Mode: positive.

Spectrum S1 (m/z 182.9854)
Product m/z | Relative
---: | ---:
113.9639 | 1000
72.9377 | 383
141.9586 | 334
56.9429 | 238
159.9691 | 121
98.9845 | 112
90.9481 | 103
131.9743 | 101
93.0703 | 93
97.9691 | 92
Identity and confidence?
Likely iron adduct ion: FeC5H7N2O2+. (p = 0.92). RT = 144 s

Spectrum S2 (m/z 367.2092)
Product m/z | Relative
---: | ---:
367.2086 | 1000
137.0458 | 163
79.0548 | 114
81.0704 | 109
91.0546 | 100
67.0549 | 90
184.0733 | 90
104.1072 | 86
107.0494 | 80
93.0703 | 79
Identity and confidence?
Small ions: 107.0494 C7H7O+, 104.1072 C5H14NO+, 93.0703 C7H9+, 91.0546 C7H7+, 81.0704 C6H9+, 79.0548 C6H7+, 67.0549 C5H7+. Commonly read as 104.1072 (choline), 91.0546 (benzyl or tropylium), though other structures fit. No formula scored well. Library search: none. RT = 144 s

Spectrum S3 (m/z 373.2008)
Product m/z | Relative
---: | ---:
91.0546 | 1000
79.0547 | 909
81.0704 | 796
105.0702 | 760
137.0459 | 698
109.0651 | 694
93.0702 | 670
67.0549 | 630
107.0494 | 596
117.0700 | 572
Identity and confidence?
Small ions: 117.0700 C9H9+, 109.0651 C7H9O+, 107.0494 C7H7O+, 105.0702 C8H9+, 93.0702 C7H9+, 91.0546 C7H7+, 81.0704 C6H9+, 79.0547 C6H7+, 67.0549 C5H7+. Commonly read as 91.0546 (benzyl or tropylium), though other structures fit. Ranked ion formulas (unconfirmed): C23H25N4O+, score 0.43. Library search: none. RT = 144 s

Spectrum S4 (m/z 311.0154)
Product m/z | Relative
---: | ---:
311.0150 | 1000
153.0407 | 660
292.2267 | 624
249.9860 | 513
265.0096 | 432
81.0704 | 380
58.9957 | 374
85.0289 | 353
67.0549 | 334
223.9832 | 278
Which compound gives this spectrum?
Composition C12H11N2O4S2+; not identified further. This scan alone may not settle the call. RT = 144 s

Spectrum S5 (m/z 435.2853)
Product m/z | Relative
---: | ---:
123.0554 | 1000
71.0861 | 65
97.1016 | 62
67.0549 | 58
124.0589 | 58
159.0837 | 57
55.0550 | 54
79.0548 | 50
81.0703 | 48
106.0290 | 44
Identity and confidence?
Ranked ion formulas (unconfirmed): C24H39N2O5+, score 0.51. Under C24H39N2O5+: main product ions: 123.0554 C6H7N2O+, 106.0290 C6H4NO+, 97.1016 C7H13+, 81.0703 C6H9+, 79.0548 C6H7+, 71.0861 C5H11+, 67.0549 C5H7+, 55.0550 C4H7+. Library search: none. RT = 145 s

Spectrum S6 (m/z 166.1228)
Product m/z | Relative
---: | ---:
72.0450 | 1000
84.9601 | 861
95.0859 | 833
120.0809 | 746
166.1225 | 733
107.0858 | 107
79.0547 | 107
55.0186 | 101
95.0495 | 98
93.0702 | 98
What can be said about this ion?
Tentative composition C10H16NO+. (p = 0.65). RT = 145 s.
Peaks: 166.1225: C10H16NO+ (precursor); 120.0809: C8H10N+ loss of C2H6O; 107.0858: C8H11+ loss of C2H5NO; 95.0859: C7H11+ loss of C3H5NO; 95.0495: C6H7O+ loss of C4H9N; 93.0702: C7H9+ loss of C3H7NO; 79.0547: C6H7+ loss of C4H9NO; 72.0450: C3H6NO+ loss of C7H10; 55.0186: C3H3O+

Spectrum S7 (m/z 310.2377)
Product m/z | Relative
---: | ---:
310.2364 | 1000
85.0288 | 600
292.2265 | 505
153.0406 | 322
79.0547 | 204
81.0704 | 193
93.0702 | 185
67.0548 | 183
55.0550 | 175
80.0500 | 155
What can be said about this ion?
Small ions: 93.0702 C7H9+, 85.0288 C4H5O2+, 81.0704 C6H9+, 80.0500 C5H6N+, 79.0547 C6H7+, 67.0548 C5H7+, 55.0550 C4H7+. No formula scored well. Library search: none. RT = 146 s

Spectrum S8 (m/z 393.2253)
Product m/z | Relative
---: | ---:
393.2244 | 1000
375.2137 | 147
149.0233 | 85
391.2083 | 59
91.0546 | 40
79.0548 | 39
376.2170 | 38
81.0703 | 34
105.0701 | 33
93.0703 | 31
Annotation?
Small ions: 105.0701 C8H9+, 93.0703 C7H9+, 91.0546 C7H7+, 81.0703 C6H9+, 79.0548 C6H7+. Commonly read as 91.0546 (benzyl or tropylium), though other structures fit. No formula scored well. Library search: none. RT = 146 s

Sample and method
Sample origin: Mus musculus
Instrument: Q Exactive
Study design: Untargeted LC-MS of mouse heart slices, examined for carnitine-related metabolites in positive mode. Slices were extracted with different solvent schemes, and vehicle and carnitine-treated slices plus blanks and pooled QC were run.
Sample: latitude and longitude as deposited: 35.19 N, 97.44 W; treatment: carnitine; material: heart slices; extract: methanol-water (1:1); method: C8 column, positive mode, Q Exactive
Title: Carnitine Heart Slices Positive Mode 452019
